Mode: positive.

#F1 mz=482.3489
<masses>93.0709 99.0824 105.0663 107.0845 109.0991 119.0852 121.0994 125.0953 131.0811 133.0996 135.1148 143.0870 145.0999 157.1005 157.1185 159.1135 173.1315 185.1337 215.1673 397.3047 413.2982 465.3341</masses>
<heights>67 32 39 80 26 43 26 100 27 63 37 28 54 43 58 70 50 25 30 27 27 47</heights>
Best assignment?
Small ions: 131.0811 C5H11N2O2+, 119.0852 C9H11+, 93.0709 C7H9+. It comes off at 4.5 min.

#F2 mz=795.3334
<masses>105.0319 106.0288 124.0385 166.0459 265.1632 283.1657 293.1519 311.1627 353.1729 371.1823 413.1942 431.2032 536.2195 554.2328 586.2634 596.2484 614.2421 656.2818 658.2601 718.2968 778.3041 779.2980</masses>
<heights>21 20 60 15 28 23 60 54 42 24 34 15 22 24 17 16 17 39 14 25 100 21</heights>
<assignment>"" "C6H4NO+" "C6H6NO2+" "" "C12H25O6+" "C14H23N2O4+" "" "C20H23O3+" "" "" "" "" "" "" "" "C32H38NO10+" "" "" "" "" "C41H48NO14+ (loss of NH3)" "C40H47N2O14+ (loss of CH4)"</assignment>
What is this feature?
C41H51N2O14+; most likely C41H47NO14 as [M+NH4]+. No structure assigned. (p = 0.88). It comes off at 4.6 min.
Chance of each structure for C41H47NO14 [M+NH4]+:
Kansuinin e, C=C1C(OC(C)=O)C(OC(=O)c2ccccc2)C(OC(=O)c2cccnc2)C(C)(C)C2OC2C(C)C(=O)C2(OC(C)=O)CC(C)C(OC(C)=O)C2C1OC(C)=O, p=10%
not listed, p=90%

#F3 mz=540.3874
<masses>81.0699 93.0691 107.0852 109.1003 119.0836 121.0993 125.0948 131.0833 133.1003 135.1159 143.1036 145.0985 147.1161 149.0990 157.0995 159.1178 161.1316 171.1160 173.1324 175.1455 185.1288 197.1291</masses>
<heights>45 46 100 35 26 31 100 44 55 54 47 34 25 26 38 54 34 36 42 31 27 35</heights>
<assignment>"C6H9+" "C7H9+" "C8H11+" "C8H13+" "" "" "" "" "C10H13+" "C10H15+" "" "" "C11H15+" "" "" "C12H15+" "C12H17+" "C13H15+" "C13H17+" "" "" ""</assignment>
Which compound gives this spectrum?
The ion is C30H54NO7+. (p = 0.95). It comes off at 4.5 min.

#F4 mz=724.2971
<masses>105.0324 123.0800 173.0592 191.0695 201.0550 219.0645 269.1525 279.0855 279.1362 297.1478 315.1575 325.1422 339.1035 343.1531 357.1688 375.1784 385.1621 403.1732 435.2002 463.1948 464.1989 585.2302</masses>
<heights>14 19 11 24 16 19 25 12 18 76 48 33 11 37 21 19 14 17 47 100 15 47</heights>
<assignment>"C7H5O+" "C8H11O+" "C11H9O2+" "C11H11O3+" "C12H9O3+" "C12H11O4+" "C18H21O2+" "C14H15O6+" "C19H19O2+" "C19H21O3+" "C19H23O4+" "C20H21O4+" "C23H15O3+" "C20H23O5+" "C21H25O5+" "C21H27O6+" "C22H25O6+" "C22H27O7+" "C23H31O8+" "C24H31O9+" "" "C31H37O11+"</assignment>
Annotation?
Tentatively C=C1C(OC(=O)c2ccccc2)C(O)C(=O)C(C)(C)C=CC(C)C(=O)C2(OC(C)=O)C(C1OC(=O)c1ccccc1)C(OC(C)=O)C(C)(O)C2O or a related isomer (C38H42O13, [M+NH4]+). (p = 0.51). It comes off at 4.6 min.
Chance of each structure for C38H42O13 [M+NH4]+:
C=C1C(OC(=O)c2ccccc2)C(O)C(=O)C(C)(C)C=CC(C)C(=O)C2(OC(C)=O)C(C1OC(=O)c1ccccc1)C(OC(C)=O)C(C)(O)C2O, p=27%
not listed, p=73%

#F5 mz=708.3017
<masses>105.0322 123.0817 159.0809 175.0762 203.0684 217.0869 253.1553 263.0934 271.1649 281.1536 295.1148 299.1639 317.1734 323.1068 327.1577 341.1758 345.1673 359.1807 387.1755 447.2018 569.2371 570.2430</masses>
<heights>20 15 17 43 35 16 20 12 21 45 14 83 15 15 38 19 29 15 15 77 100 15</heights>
<assignment>"" "C8H11O+" "C11H11O+" "C11H11O2+" "" "C13H13O3+" "" "" "" "C19H21O2+" "" "C19H23O3+" "C19H25O4+" "C23H15O2+" "C20H23O4+" "C21H25O4+" "C20H25O5+" "C28H23+" "C29H23O+" "C24H31O8+" "C31H37O10+" ""</assignment>
Best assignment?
C38H46NO12+; most likely C38H42O12 as [M+NH4]+. No structure assigned. (p = 0.90). It comes off at 4.6 min.

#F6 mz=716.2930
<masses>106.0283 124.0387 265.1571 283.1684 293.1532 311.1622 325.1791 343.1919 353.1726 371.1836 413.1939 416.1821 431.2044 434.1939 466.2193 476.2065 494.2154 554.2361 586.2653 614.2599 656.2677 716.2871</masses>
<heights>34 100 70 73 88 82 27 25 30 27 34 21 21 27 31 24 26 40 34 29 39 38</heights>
<assignment>"C6H4NO+" "C6H6NO2+" "C19H21O+" "C19H23O2+" "C20H21O2+" "C20H23O3+" "C21H25O3+" "C21H27O4+" "C22H25O4+" "C22H27O5+" "C24H29O6+" "C23H28O7+•" "C24H31O7+" "" "" "C28H30NO6+" "C28H32NO7+" "C30H36NO9+" "C31H40NO10+" "C32H40NO11+" "C34H42NO12+ (loss of C2H4O2)" "C36H46NO14+ precursor"</assignment>
Best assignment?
C36H46NO14+; most likely C36H45NO14 as [M+H]+. No structure assigned. (p = 0.82). It comes off at 4.4 min.

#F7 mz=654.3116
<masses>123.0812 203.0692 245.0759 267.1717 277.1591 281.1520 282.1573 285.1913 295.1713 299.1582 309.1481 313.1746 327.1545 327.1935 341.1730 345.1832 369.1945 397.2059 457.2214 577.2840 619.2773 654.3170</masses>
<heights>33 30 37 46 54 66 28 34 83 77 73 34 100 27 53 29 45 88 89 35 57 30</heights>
<assignment>"C8H11O+" "C12H11O3+" "" "" "C20H21O+" "C19H21O2+" "" "" "C20H23O2+" "" "C20H21O3+" "" "" "C21H27O3+" "C21H25O4+" "C24H25O2+" "C22H27NO4+•" "C17H33O10+" "C26H33O7+" "C27H45O13+ (loss of C5H3N)" "C32H43O12+ (loss of H2O + NH3)" "C32H48NO13+ precursor"</assignment>
What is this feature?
Best ion formula, uncertain: C32H48NO13+. (p = 0.80). It comes off at 4.7 min.

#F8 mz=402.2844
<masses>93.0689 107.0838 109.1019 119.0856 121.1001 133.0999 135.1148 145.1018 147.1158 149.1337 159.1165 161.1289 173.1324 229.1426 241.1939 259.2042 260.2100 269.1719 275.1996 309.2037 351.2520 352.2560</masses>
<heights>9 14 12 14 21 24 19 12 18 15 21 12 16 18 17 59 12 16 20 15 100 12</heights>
<assignment>"C7H9+" "" "C8H13+" "C9H11+" "C9H13+" "" "" "C11H13+" "C11H15+" "C11H17+" "C12H15+" "" "C13H17+" "C12H21O4+" "C18H25+" "C18H27O+" "" "" "C18H27O2+" "C18H29O4+ (loss of C3H11NO2)" "" ""</assignment>
Which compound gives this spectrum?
C21H40NO6+; most likely C21H36O6 as [M+NH4]+. No structure assigned. (p = 0.98). It comes off at 4.4 min.

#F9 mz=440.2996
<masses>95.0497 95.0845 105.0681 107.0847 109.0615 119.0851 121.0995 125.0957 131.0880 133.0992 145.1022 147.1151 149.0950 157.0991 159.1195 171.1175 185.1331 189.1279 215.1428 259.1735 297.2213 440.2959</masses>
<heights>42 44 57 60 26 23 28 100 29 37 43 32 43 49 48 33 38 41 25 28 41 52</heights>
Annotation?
Small ions: 171.1175 C13H15+, 145.1022 C11H13+, 119.0851 C9H11+. It comes off at 4.4 min.

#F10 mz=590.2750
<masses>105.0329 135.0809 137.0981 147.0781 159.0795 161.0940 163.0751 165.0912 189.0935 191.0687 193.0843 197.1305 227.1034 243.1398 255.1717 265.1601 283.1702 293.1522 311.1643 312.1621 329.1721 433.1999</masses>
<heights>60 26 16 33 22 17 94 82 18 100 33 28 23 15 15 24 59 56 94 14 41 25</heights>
<assignment>"C7H5O+" "C9H11O+" "" "" "C11H11O+" "" "C10H11O2+" "C10H13O2+" "" "" "" "" "" "C16H19O2+" "" "C19H21O+" "C19H23O2+" "C20H21O2+" "C20H23O3+" "" "C20H25O4+" "C27H29O5+"</assignment>
Identity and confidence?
C34H40NO8+; most likely C34H36O8 as [M+NH4]+. No structure assigned. (p = 0.96). It comes off at 4.7 min.

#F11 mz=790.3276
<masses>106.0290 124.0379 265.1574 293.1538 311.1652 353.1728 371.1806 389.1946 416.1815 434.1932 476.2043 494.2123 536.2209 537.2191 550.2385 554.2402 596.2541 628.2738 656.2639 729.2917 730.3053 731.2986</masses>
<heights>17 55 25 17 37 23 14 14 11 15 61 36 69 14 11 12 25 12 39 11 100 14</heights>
<assignment>"C6H4NO+" "" "C19H21O+" "C20H21O2+" "C20H23O3+" "C22H25O4+" "C29H23+" "C22H29O6+" "C23H28O7+•" "" "" "C25H34O10+•" "C19H38NO16+" "C23H37O14+" "C20H40NO16+" "" "C25H42NO15+" "C33H42NO11+" "" "" "C37H48NO14+ (loss of C2H4O2)" ""</assignment>
Best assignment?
Best ion formula, uncertain: C39H52NO16+. (p = 0.51). It comes off at 4.6 min.

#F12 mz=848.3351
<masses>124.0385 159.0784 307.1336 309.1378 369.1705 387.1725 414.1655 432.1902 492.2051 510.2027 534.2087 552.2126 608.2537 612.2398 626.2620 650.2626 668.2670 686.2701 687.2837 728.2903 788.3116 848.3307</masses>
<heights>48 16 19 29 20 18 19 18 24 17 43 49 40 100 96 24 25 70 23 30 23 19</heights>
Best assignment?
Precursor loses C2H4O2 to 788.3116. It comes off at 4.5 min.

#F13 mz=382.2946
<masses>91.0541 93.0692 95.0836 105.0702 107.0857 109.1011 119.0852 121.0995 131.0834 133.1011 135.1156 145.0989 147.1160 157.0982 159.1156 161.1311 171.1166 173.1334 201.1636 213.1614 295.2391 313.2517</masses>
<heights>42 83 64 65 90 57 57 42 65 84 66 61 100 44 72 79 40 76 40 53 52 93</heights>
<assignment>"C7H7+" "C7H9+" "" "C8H9+" "C8H11+" "C8H13+" "C9H11+" "" "" "C10H13+" "C10H15+" "" "C11H15+" "" "C12H15+" "" "C13H15+" "C13H17+" "C15H21+" "" "" ""</assignment>
Annotation?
C22H40NO4+; most likely C22H36O4 as [M+NH4]+. No structure assigned. (p = 0.81). It comes off at 4.6 min.

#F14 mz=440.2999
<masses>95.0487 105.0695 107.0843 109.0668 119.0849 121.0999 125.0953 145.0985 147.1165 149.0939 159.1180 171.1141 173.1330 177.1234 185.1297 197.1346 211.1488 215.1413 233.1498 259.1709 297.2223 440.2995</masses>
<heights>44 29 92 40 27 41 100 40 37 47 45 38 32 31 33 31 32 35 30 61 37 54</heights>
<assignment>"C6H7O+" "C8H9+" "C8H11+" "" "C9H11+" "C9H13+" "C8H13O+" "" "C11H15+" "" "C12H15+" "" "C13H17+" "" "" "" "C16H19+" "C15H19O+" "" "" "C21H29O+" "C24H42NO6+ precursor"</assignment>
Best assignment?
C24H42NO6+; most likely C24H38O6 as [M+NH4]+. No structure assigned. (p = 0.84). It comes off at 4.6 min.

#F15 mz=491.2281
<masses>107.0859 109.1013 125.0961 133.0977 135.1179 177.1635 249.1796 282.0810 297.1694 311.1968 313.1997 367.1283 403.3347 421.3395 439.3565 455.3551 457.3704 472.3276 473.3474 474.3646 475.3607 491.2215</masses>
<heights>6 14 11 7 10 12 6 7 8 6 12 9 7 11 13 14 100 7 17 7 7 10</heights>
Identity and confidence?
Small ions: 135.1179 C10H15+, 109.1013 C8H13+, 107.0859 C8H11+. It comes off at 4.7 min.

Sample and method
Organism: Euphorbia cyparissias
Instrument: Maxis II q-TOF
Preparation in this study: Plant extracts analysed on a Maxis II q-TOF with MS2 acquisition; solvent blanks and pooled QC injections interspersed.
Data set: Various plant parts
Keywords: Euphorbia, LC-MS
